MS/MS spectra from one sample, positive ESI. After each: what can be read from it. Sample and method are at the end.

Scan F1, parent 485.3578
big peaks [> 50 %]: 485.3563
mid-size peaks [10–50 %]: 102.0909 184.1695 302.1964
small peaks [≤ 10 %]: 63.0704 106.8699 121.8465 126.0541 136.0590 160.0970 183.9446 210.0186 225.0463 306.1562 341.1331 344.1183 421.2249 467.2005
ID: Ion formula probably C26H49N2O6+. (p = 0.81). Elutes at 42 s.
Assigned peaks: 102.0909 = C5H12NO+; 126.0541 = C6H8NO2+; 136.0590 = C4H10NO4+; 160.0970 = C7H14NO3+; 184.1695 = C11H22NO+; 485.3563 = precursor
Structure candidates for C26H48N2O6 [M+H]+, most likely first: CC(O)N1C(C)(C)CC(OC(=O)CCC(=O)OC2CC(C)(C)N(C(C)O)C(C)(C)C2)CC1(C)C (0.17); CC1(C)CC(OC(=O)CCC(=O)OC2CC(C)(C)N(CCO)C(C)(C)C2)CC(C)(C)N1CCO (0.13); CCON1C(C)(C)CC(OC(=O)CCC(=O)OC2CC(C)(C)N(OCC)C(C)(C)C2)CC1(C)C (0.08); none of these (0.62)

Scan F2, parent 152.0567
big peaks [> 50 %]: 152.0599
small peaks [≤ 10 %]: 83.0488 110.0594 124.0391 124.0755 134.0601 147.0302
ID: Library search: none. No formula scored well. Fragments with one fitting formula: 124.0391 C6H6NO2+, 110.0594 C6H8NO+, 83.0488 C5H7O+. Elutes at 47 s.

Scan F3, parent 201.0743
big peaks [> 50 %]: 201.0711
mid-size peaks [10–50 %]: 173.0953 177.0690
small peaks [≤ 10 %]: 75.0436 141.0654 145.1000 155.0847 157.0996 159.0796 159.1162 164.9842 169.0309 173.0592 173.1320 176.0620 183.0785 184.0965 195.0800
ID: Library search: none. No formula scored well. Fragments with one fitting formula: 155.0847 C12H11+, 141.0654 C6H9N2O2+, 75.0436 C3H7O2+. Elutes at 58 s.

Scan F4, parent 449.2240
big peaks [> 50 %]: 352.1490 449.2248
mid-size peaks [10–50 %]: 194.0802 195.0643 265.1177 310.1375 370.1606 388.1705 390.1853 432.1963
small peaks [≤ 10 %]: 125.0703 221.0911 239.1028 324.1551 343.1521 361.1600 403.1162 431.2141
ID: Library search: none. Tentative formulas, best first: C21H34N2NaO7+, score 0.41. Losses from the precursor: NH3 to 432.1963. Fragments with one fitting formula: 125.0703 C6H9N2O+. Elutes at 61 s.

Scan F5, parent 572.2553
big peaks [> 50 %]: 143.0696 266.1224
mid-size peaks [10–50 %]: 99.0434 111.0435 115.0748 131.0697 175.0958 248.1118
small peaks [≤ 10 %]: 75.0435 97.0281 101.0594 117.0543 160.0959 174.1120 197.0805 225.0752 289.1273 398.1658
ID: Ion formula probably C23H42NO15+. (p = 0.67). Elutes at 63 s.
Assigned peaks: 75.0435 = C3H7O2+; 99.0434 = C5H7O2+; 101.0594 = C5H9O2+; 111.0435 = C6H7O2+; 115.0748 = C6H11O2+; 131.0697 = C6H11O3+; 143.0696 = C7H11O3+; 175.0958 = C8H15O4+; 248.1118 = C10H18NO6+; 266.1224 = C10H20NO7+; 289.1273 = C13H21O7+

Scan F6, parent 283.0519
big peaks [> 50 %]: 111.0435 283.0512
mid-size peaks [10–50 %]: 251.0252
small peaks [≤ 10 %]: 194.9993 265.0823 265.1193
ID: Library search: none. Tentative formulas, best first: C17H12ClO2+, score 0.23; C15H11N2O2S+, score 0.09; C16H12O3P+, score 0.09. Losses from the precursor: CH4O to 251.0252. Elutes at 67 s.

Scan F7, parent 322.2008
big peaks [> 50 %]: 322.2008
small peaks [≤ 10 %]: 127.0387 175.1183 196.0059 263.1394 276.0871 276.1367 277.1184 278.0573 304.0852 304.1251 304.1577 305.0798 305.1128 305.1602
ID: Ion formula probably C18H28NO4+. This spectrum alone may not be enough to confirm it. Elutes at 72 s.

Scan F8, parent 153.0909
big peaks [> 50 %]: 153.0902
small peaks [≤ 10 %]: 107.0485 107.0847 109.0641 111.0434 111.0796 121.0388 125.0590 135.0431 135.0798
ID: Likely formula C9H12O2 ([M+H]+, ion C9H13O2+). (p = 0.83). Elutes at 79 s.
Assigned peaks: 107.0485 = C7H7O+; 107.0847 = C8H11+; 109.0641 = C7H9O+; 111.0434 = C6H7O2+; 111.0796 = C7H11O+; 125.0590 = C7H9O2+; 135.0798 = C9H11O+; 153.0902 = precursor

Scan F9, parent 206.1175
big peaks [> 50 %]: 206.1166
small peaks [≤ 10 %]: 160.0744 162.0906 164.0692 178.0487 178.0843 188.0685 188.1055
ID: Ion formula C12H16NO2+; adduct and structure open. Elutes at 86 s.

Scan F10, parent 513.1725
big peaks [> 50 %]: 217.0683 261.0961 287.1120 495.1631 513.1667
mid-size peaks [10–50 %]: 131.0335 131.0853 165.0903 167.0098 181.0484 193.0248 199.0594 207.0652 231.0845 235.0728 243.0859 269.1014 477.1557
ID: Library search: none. No formula scored well. Fragments with one fitting formula: 131.0853 C10H11+, 131.0335 C5H7O4+. Elutes at 92 s.

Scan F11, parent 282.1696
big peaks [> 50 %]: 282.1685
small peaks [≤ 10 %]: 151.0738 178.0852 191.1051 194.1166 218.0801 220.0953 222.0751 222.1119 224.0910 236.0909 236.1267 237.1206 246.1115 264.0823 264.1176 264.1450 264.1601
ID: Ion formula probably C15H24NO4+. Another ion of the same compound would help confirm this. (p = 0.52). Elutes at 93 s.
Assigned peaks: 151.0738 = C9H11O2+; 178.0852 = C10H12NO2+; 191.1051 = C12H15O2+; 194.1166 = C11H16NO2+; 220.0953 = C12H14NO3+; 222.1119 = C12H16NO3+; 224.0910 = C11H14NO4+; 236.1267 = C13H18NO3+; 282.1685 = precursor

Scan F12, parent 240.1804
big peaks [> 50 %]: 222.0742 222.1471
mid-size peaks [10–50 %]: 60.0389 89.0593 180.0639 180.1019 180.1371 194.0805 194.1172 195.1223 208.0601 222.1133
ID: Ion formula probably C10H26NO5+. This scan alone may not settle the call. Elutes at 99 s.

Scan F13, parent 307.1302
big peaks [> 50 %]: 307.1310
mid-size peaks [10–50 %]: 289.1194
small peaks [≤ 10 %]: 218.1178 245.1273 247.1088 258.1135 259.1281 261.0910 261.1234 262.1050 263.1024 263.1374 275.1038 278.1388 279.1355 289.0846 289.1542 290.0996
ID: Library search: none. Tentative formulas, best first: C13H24O6P+, score 0.61. Top candidate: [M+H]+ of C13H23O6P. Under C13H24O6P+: assigned ions: 289.1194 C13H22O5P+, 279.1355 C12H24O5P+, 275.1038 C12H20O5P+, 263.1024 C11H20O5P+, 261.1234 C12H22O4P+, 247.1088 C11H20O4P+. Losses from the precursor: H2O to 289.1194, CO to 279.1355, CH2O2 to 261.1234, C2H4O2 to 247.1088. Elutes at 118 s.

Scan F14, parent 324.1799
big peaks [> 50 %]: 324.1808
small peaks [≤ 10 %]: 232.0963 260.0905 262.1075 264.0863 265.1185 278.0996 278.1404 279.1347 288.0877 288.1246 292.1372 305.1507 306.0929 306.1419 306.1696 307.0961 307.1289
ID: Ion formula probably C17H26NO5+. This spectrum alone may not be enough to confirm it. Elutes at 120 s.

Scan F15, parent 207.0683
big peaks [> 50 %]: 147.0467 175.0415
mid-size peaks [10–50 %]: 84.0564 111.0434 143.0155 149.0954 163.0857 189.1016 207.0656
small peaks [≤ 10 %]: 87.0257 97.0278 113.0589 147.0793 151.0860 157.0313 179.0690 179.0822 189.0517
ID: Likely formula C8H14O4S ([M+H]+, ion C8H15O4S+). (p = 0.85). Elutes at 130 s.
Assigned peaks: 87.0257 = C4H7S+; 97.0278 = C5H5O2+; 111.0434 = C6H7O2+; 113.0589 = C6H9O2+; 143.0155 = C6H7O2S+; 147.0467 = C6H11O2S+; 157.0313 = C7H9O2S+; 175.0415 = C7H11O3S+; 207.0656 = precursor

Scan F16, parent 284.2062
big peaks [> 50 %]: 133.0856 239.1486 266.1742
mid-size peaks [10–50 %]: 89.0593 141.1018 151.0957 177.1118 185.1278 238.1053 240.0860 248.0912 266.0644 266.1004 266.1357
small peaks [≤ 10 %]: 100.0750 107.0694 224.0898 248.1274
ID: Likely formula C12H26O6 ([M+NH4]+, ion C12H30NO6+). Elutes at 137 s.

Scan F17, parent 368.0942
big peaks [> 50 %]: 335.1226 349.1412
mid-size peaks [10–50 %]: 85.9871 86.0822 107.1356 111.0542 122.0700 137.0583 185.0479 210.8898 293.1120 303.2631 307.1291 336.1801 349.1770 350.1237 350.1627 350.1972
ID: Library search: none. No formula scored well. Fragments with one fitting formula: 122.0700 C6H8N3+, 111.0542 C5H7N2O+. Elutes at 158 s.

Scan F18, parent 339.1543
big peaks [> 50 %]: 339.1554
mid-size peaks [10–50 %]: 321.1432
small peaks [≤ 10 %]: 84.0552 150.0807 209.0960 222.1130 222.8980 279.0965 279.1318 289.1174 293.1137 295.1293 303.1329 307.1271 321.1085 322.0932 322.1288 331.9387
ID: Ion formula probably C16H23N2O6+. (p = 0.64). Elutes at 167 s.
Assigned peaks: 279.0965 = C13H15N2O5+; 279.1318 = C14H19N2O4+; 303.1329 = C16H19N2O4+; 307.1271 = C15H19N2O5+; 321.1432 = C16H21N2O5+; 339.1554 = precursor

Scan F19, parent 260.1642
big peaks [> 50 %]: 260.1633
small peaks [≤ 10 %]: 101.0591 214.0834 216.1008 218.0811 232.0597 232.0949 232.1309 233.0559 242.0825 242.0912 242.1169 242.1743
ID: Ion formula probably C16H22NO2+. Elutes at 169 s.

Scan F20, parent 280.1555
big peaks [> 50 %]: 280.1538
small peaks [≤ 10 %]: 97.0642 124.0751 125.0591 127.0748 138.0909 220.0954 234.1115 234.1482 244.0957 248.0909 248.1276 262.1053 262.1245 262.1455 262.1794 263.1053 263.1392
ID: Reads as calcium adduct ion (CaC12H27NO2Na+). (p = 0.50). Elutes at 170 s.

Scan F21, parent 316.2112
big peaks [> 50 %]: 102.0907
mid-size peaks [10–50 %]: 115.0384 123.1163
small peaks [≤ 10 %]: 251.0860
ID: Ion formula probably C16H30NO5+. (p = 0.58). Elutes at 183 s.
Assigned peaks: 102.0907 = C5H12NO+; 115.0384 = C5H7O3+; 123.1163 = C9H15+
Structure candidates for C16H29NO5 [M+H]+, most likely first: COC(=O)CCC(=O)OCCN1C(C)(C)CC(O)CC1(C)C (0.44); none of these (0.56)

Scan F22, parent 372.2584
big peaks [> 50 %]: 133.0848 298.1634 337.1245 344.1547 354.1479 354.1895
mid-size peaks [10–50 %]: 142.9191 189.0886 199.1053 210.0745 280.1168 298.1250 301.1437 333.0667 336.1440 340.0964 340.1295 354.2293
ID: Ion formula C16H38NO8+; adduct and structure open. This scan alone may not settle the call. Elutes at 184 s.

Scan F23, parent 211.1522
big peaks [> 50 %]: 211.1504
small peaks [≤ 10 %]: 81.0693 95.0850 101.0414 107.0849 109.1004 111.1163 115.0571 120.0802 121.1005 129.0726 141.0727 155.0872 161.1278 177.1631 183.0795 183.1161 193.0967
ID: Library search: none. No formula scored well. Losses from the precursor: H2S to 177.1631. Fragments with one fitting formula: 121.1005 C9H13+, 111.1163 C8H15+, 109.1004 C8H13+, 107.0849 C8H11+, 95.0850 C7H11+, 81.0693 C6H9+. Elutes at 185 s.

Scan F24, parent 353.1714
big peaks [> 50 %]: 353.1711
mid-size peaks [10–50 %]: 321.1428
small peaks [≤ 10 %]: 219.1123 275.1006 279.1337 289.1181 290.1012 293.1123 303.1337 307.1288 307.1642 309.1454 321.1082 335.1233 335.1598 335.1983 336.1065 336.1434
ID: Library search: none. Tentative formulas, best first: C17H25N2O6+, score 0.64. Top candidate: [M+H]+ of C17H24N2O6. Under C17H25N2O6+: peaks explained: 336.1434 C17H22NO6+, 335.1598 C17H23N2O5+, 321.1428 C16H21N2O5+, 303.1337 C16H19N2O4+, 293.1123 C14H17N2O5+, 289.1181 C15H17N2O4+, 279.1337 C14H19N2O4+, 219.1123 C12H15N2O2+. Losses from the precursor: H2O to 335.1598. Elutes at 186 s.

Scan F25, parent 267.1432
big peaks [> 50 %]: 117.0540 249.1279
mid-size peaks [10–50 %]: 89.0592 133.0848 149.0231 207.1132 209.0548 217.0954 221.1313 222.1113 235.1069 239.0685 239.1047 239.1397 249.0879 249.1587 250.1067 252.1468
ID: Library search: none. No formula scored well. Fragments with one fitting formula: 117.0540 C5H9O3+, 89.0592 C4H9O2+. Elutes at 189 s.

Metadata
Instrument: LTQ Orbitrap Elite
Study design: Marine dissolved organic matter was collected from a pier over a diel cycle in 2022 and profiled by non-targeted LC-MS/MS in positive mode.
This injection: run type: standard; method: positive mode DDA LC-MS/MS, LTQ Orbitrap Elite
Title: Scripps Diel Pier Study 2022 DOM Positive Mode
